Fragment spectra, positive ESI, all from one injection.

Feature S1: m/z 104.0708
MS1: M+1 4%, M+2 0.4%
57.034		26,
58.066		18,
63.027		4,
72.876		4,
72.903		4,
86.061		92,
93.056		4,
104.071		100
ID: Likely 3-aminoisobutanoic acid, CC(CN)C(=O)O (C4H9NO2, [M+H]+). Confidence 0.80. Eluted at 4.5 min. CE 35.
Structure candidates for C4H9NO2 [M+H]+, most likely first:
3-aminoisobutanoic acid, CC(CN)C(=O)O 0.80
other 0.20
Peak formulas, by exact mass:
57.034 C3H5O+ loss of CH5NO
58.066 C3H8N+ loss of CH2O2
86.061 C4H8NO+ loss of H2O
104.071 precursor

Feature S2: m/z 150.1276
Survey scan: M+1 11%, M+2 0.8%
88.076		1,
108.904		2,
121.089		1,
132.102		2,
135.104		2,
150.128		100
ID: Tentative composition C10H16N+. Eluted at 4.5 min. CE 35.

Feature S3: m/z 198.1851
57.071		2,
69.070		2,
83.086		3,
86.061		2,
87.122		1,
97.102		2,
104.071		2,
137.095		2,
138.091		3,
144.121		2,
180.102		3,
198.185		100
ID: Composition C12H24NO+; not identified further. The spectrum may be mixed. Eluted at 4.5 min. CE 35.

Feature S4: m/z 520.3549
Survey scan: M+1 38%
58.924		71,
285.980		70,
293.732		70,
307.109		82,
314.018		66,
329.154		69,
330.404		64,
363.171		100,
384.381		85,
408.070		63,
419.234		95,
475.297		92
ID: Tentative composition C30H51NO4P+. A better scan would help confirm this. Eluted at 4.5 min. CE 35.

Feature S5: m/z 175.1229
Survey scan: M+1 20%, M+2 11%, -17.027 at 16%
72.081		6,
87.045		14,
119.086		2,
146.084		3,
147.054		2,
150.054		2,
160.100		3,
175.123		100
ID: Tentative composition C11H15N2+. Eluted at 4.5 min. CE 35.

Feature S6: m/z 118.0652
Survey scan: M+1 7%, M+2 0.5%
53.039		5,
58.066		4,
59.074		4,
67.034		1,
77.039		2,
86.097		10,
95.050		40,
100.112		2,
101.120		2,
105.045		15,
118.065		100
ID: Composition C8H8N+; not identified further. Eluted at 4.5 min. CE 35.

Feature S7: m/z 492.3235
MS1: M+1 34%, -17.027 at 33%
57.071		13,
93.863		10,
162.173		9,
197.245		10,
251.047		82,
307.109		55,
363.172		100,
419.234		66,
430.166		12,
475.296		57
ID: [M+NH4]+ of C28H43O4P; best candidate, uncertain: bis(2,4-ditert-butylphenyl) hydrogen phosphate, CC(C)(C)c1ccc(OP(=O)(O)Oc2ccc(C(C)(C)C)cc2C(C)(C)C)c(C(C)(C)C)c1. Class: Organic phosphoric acids and derivatives. Confidence 0.52. Eluted at 4.5 min. CE 35.
Structure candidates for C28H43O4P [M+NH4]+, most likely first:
bis(2,4-ditert-butylphenyl) hydrogen phosphate, CC(C)(C)c1ccc(OP(=O)(O)Oc2ccc(C(C)(C)C)cc2C(C)(C)C)c(C(C)(C)C)c1 0.52
other 0.48
Peak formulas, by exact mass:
57.071 C4H9+
251.047 C12H12O4P+
363.172 C20H28O4P+
419.234 C24H36O4P+ loss of C4H11N

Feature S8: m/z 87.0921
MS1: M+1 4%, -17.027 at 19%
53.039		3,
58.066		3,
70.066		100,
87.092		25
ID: C4H11N2+; most likely C4H10N2 as [M+H]+. No structure assigned. Confidence 0.85. Eluted at 4.5 min. CE 35.
Structure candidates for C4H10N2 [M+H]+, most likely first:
2-methylprop-1-ene-1,1-diamine, CC(C)=C(N)N 0.11
1-imino-2-methylpropan-2-amine, CC(C)(N)C=N 0.04
but-3-ene-1,1-diamine, C=CCC(N)N 0.04
2-(methylideneamino)propan-2-amine, C=NC(C)(C)N 0.04
pyrrolidin-3-amine, NC1CCNC1 0.03
other 0.74
Peak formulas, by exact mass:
70.066 C4H8N+ loss of NH3
87.092 precursor

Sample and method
Acquired on: Q Exactive
Run type: pooled QC
Method: HILIC positive mode DDA
This injection: material: Marine particulate matter; chromatography: HILIC; SeQuant ZIC- pHILIC (150 x 2.1mm,5um)
Study: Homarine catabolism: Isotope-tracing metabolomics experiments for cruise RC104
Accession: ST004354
